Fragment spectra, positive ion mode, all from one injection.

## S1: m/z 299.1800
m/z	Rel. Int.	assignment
55.0547	26	C4H7+
67.0546	12	C5H7+
69.0702	21	C5H9+
81.0700	17	C6H9+
83.0857	100	C6H11+
93.0699	14	C7H9+
95.0855	20	C7H11+
97.1012	23	C7H13+
99.0805	12	C6H11O+
107.0491	14	C7H7O+ (loss of C7H21NaO4)
107.0855	16	C8H11+ (loss of C6H17NaO5)
109.0648	12	C7H9O+ (loss of C7H19NaO4)
111.0804	61	C7H11O+ (loss of C7H17NaO4)
125.0961	35
129.0910	30	C7H13O2+ (loss of C7H15NaO3)
139.0753	15	C8H11O2+ (loss of C6H17NaO3)
157.0861	19	C8H13O3+ (loss of C6H15NaO2)
175.0966	51	C8H15O4+ (loss of C6H13NaO)
Annotation: Tentative composition C14H28NaO5+. Another ion of the same compound would help confirm this. (p = 0.86). Retention time: 188 s.

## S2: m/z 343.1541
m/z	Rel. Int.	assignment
105.0335	73	C7H5O+
106.0366	6
163.0754	100	C10H11O2+ (loss of C10H12O3)
164.0789	12
Annotation: Tentatively Di(propylene glycol) dibenzoate, CC(COCC(C)OC(=O)c1ccccc1)OC(=O)c1ccccc1 (C20H22O5, [M+H]+). Class: Benzene and substituted derivatives. (p = 0.61). Retention time: 540 s.
Candidates for C20H22O5 [M+H]+, with the chance of each: Di(propylene glycol) dibenzoate, CC(COCC(C)OC(=O)c1ccccc1)OC(=O)c1ccccc1 0.61 | 2-(2-benzoyloxypropoxy)propyl benzoate, CC(COC(=O)c1ccccc1)OCC(C)OC(=O)c1ccccc1 0.11 | 3-(3-benzoyloxypropoxy)propyl benzoate, O=C(OCCCOCCCOC(=O)c1ccccc1)c1ccccc1 0.10 | 2-(1-benzoyloxypropan-2-yloxy)propyl benzoate, CC(COC(=O)c1ccccc1)OC(C)COC(=O)c1ccccc1 0.09 | other 0.09

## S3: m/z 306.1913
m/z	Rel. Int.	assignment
81.0701	30	C6H9+
85.0285	100	C4H5O2+
95.0490	81	C6H7O+
97.0284	48	C5H5O2+
99.0440	75	C5H7O2+
103.0389	60	C4H7O3+
113.0593	48	C6H9O2+ (loss of C8H19NO4)
123.0804	30
125.0594	58	C7H9O2+ (loss of C7H19NO4)
127.0392	86	C6H7O3+ (loss of C8H21NO3)
127.0753	69	C7H11O2+ (loss of C7H17NO4)
139.0387	56	C7H7O3+ (loss of C7H21NO3)
165.0911	56	C10H13O2+ (loss of C4H15NO4)
183.1015	47
207.1021	54	C12H15O3+ (loss of C2H13NO3)
235.0968	67
253.1071	81
271.1174	54
Annotation: Tentative composition C14H28NO6+. A better scan would help confirm this. (p = 0.79). Retention time: 38 s.

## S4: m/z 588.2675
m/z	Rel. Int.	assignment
85.0286	7	C4H5O2+
137.0596	8	C8H9O2+
149.0600	11	C9H9O2+
161.0598	40	C10H9O2+
161.0959	7	C11H13O+
163.0753	12	C10H11O2+
167.0704	44	C9H11O3+
175.0755	7	C11H11O2+
177.0546	11	C10H9O3+
181.0496	75	C9H9O4+
181.0857	25	C10H13O3+
189.0910	57	C12H13O2+
191.0703	16	C11H11O3+
207.1017	100	C12H15O3+
208.1050	11
209.0809	19	C11H13O4+
343.1541	7
361.1648	28	C20H25O6+
Annotation: Tentative composition C27H42NO13+. Another ion of the same compound would help confirm this. (p = 0.75). Retention time: 111 s.

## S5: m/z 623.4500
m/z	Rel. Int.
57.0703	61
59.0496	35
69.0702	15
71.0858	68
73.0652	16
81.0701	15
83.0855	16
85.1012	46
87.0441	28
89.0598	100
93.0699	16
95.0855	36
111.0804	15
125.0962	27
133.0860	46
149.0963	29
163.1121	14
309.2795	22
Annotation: Ranked ion formulas (unconfirmed): C36H63O8+ (100% of fragment height). The first would be C36H62O8 as [M+H]+. Under C36H63O8+: assigned ions: 309.2795 C20H37O2+, 163.1121 C11H15O+, 111.0804 C7H11O+, 95.0855 C7H11+, 93.0699 C7H9+, 87.0441 C4H7O2+, 85.1012 C6H13+, 83.0855 C6H11+, 81.0701 C6H9+, 73.0652 C4H9O+, 71.0858 C5H11+, 69.0702 C5H9+, 59.0496 C3H7O+, 57.0703 C4H9+. Retention time: 314 s.

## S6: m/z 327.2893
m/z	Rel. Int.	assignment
57.0703	50	C4H9+
67.0545	46	C5H7+
69.0702	80	C5H9+
71.0858	49	C5H11+
81.0700	84	C6H9+
83.0856	75	C6H11+
93.0699	44	C7H9+
95.0855	100	C7H11+
97.1012	81	C7H13+
107.0855	49	C8H11+
109.1012	57	C8H13+
111.1168	34	C8H15+
119.0854	29	C9H11+
121.1012	52
123.1168	47	C9H15+
133.1010	38
135.1168	42	C10H15+ (loss of C10H24O3)
291.2315	90
Annotation: C20H39O3+; most likely C20H38O3 as [M+H]+. No structure assigned. (p = 0.74). Retention time: 250 s.
Candidates for C20H38O3 [M+H]+, with the chance of each: ethyl 8-(3-octyloxiran-2-yl)octanoate, CCCCCCCCC1OC1CCCCCCCC(=O)OCC 0.08 | other 0.92

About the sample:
Sample origin: Homo sapiens
Acquired on: Q Exactive
Extract: ethanol-water (9:1)
Material: oral cavity swab
Method: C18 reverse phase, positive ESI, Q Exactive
Time: day 2
